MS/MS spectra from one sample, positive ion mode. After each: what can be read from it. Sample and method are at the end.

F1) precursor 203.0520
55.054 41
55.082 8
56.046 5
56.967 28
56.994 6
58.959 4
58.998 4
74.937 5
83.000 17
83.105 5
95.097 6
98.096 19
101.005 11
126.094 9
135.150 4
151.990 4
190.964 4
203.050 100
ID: Neutral losses: C6H10O4 to 56.994. RT = 1.4 min

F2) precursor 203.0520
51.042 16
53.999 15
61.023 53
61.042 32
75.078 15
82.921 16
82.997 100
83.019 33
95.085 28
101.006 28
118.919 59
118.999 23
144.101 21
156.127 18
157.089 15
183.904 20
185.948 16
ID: Tentative composition C6H12NaO6+. May be an in-source fragment. Some main peaks are unassigned, so the spectrum may be mixed. RT = 1.5 min

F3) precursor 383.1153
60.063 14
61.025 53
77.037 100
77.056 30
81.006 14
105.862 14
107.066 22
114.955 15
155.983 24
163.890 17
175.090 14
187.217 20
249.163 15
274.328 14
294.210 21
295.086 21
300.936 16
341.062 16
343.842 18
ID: Ion formula C12H24NaO12+; adduct and structure open. Another ion of the same compound would help confirm this. Some main peaks are unassigned, so the spectrum may be mixed. RT = 1.5 min

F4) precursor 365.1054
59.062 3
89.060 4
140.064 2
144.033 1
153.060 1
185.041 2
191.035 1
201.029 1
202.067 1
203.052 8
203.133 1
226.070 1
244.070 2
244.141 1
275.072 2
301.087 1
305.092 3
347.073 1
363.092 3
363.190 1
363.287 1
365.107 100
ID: Likely formula C12H22O11 ([M+Na]+, ion C12H22NaO11+). Likely class: Organooxygen compounds. Estimated probability 0.84. RT = 1.5 min.
Annotated peaks: m/z 89.060 C4H9O2+; m/z 185.041 C6H10NaO5+; m/z 191.035 C10H7O4+; m/z 203.052 C6H12NaO6+; m/z 275.072 C9H16NaO8+ (C3H6O3 lost); m/z 301.087 C11H18NaO8+ (CH2O2 + H2O lost); m/z 365.107 C12H22NaO11+ (precursor)
Chance of each structure for C12H22O11 [M+Na]+: Melibiose, O=CC(O)C(O)C(O)C(O)COC1OC(CO)C(O)C(O)C1O (0.13); not listed (0.87)

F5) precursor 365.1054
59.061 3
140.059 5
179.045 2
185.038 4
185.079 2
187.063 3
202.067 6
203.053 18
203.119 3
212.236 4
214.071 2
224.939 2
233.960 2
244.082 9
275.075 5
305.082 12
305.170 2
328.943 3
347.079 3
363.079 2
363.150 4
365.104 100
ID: Likely formula C12H22O11 ([M+Na]+, ion C12H22NaO11+). RT = 1.5 min

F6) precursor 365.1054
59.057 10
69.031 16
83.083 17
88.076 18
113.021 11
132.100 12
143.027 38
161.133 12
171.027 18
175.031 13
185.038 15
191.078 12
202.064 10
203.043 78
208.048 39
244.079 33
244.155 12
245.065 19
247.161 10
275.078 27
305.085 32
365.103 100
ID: Ion formula C12H22NaO11+; adduct and structure open. A better scan would help confirm this. RT = 1.5 min

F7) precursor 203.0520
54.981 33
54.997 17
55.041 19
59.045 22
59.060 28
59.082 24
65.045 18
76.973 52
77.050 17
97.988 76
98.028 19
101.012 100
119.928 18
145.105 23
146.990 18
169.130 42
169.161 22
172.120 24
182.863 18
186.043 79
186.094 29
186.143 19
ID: Tentative composition C6H12NaO6+. May be an in-source fragment. Some main peaks are unassigned, so the spectrum may be mixed. RT = 1.5 min

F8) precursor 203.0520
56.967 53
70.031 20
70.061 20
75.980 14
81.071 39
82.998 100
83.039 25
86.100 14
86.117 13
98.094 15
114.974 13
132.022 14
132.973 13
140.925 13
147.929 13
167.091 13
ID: Ion formula C6H12NaO6+; adduct and structure open. May be an in-source fragment. Some main peaks are unassigned, so the spectrum may be mixed. RT = 1.5 min

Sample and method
Source: Sarcandra glabra
MS platform: 6520B Q-TOF LC/MS
Preparation in this study: Purified compound standards analysed by LC-MS/MS on an Agilent 6520B Q-TOF in positive ion mode.
Sample: run type: standard; material: lindenane sesquiterpenoid standard, formula C32H36O8
Dataset: Lindenane sesquiterpenoids from Sarcandra glabra
